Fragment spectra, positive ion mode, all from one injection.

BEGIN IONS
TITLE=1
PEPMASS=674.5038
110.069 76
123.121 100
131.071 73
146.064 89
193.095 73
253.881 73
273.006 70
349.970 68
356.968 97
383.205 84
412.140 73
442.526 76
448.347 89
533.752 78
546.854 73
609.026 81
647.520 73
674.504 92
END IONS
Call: Best ion formula, uncertain: C33H72NO12+. This scan alone may not settle the call. Much of the strong signal is not assigned to this ion. Elutes at 5.2 min.

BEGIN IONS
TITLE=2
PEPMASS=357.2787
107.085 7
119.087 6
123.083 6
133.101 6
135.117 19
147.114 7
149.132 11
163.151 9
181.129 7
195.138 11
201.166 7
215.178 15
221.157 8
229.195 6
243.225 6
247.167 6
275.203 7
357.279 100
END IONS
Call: Ion formula C24H37O2+; adduct and structure open. Elutes at 5.2 min.

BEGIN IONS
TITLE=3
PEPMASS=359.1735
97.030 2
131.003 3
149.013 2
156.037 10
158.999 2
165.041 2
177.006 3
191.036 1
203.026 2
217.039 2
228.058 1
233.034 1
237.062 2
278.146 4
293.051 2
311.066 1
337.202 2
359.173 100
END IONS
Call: No confident match or formula. Elutes at 5.4 min.

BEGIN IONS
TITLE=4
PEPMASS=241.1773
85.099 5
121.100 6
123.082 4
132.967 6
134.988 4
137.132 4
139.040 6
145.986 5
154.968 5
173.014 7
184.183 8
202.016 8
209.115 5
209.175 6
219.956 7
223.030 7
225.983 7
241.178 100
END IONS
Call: Best ion formula, uncertain: C12H26NaO3+. Elutes at 5.2 min.

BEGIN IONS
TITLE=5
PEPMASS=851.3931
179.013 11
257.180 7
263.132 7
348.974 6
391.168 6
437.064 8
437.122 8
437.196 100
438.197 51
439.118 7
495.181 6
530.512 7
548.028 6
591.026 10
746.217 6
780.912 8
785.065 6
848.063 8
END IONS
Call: Best ion formula, uncertain: C48H60NaO12+. This scan alone may not settle the call. Estimated probability 0.77. Elutes at 5.1 min.
Candidates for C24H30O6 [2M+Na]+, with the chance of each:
Eplerenone, COC(=O)C1CC2=CC(=O)CCC2(C)C23OC2CC2(C)C(CCC24CCC(=O)O4)C13 (0.30)
none of these (0.70)

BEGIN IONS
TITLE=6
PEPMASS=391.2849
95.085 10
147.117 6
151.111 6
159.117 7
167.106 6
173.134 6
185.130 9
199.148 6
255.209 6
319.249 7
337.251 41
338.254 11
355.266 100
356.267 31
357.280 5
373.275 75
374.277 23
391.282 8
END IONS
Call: [M+H-H2O]+ of C24H40O5; probably cholic acid, CC(CCC(=O)O)C1CCC2C3C(O)CC4CC(O)CCC4(C)C3CC(O)C12C or a near isomer. Estimated probability 0.73. Elutes at 4.9 min.
Fragment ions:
m/z 95.085 C7H11+
m/z 147.117 C11H15+
m/z 151.111 C10H15O+
m/z 159.117 C12H15+
m/z 167.106 C10H15O2+
m/z 173.134 C13H17+
m/z 199.148 C15H19+ (C9H20O4 lost)
m/z 255.209 C19H27+ (C5H12O4 lost)
m/z 337.251 C24H33O+ (3 H2O lost)
m/z 355.266 C24H35O2+ (2 H2O lost)
m/z 373.275 C24H37O3+ (H2O lost)
m/z 391.282 C24H39O4+ (precursor)
Candidates, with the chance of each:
cholic acid, CC(CCC(=O)O)C1CCC2C3C(O)CC4CC(O)CCC4(C)C3CC(O)C12C as [M+H-H2O]+ (0.35)
CC(CCC(=O)O)C1CCC2C3CCC4CC(O)CCC4(C)C34OC4CC12C as [M+H]+ (0.04)
3beta-Hydroxy-11-oxo-5beta-cholan-24-oic Acid, CC(CCC(=O)O)C1CCC2C3CCC4CC(O)CCC4(C)C3C(=O)CC12C as [M+H]+ (0.04)
CC(CCC(=O)O)C1CCC2C3C(O)CC4CC(O)CCC4(C)C3C(O)CC12C as [M+H-H2O]+ (0.04)
3alpha,12alpha,15alpha-Trihydroxy-5beta-cholan-24-oic Acid, CC(CCC(=O)O)C1CC(O)C2C3CCC4CC(O)CCC4(C)C3CC(O)C12C as [M+H-H2O]+ (0.04)
none of these (0.49)

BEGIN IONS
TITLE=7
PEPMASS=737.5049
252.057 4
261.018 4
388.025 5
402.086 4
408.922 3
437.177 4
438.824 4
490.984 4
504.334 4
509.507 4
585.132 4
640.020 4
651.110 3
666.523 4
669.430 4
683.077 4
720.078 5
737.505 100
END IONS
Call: Best ion formula, uncertain: C36H74NaO13+. This ion alone may not settle the call. Elutes at 5.4 min.

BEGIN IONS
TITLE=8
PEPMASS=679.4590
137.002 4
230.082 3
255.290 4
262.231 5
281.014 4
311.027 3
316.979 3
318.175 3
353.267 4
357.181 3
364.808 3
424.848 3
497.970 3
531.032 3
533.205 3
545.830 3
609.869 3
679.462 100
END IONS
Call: Best ion formula, uncertain: C33H68NaO12+. This ion alone may not settle the call. Elutes at 5.1 min.

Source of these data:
Organism or sample type: Homo sapiens
Mass spectrometer: impact
Study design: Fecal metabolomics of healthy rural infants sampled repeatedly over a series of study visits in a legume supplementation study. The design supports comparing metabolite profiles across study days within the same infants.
This injection: extract: ethanol-water (9:1); time: day 12; material: feces; method: C18 reverse phase, ESI positive, Maxis Impact HD; clinical group: healthy
Data set: Malawi Legume Study
Accession: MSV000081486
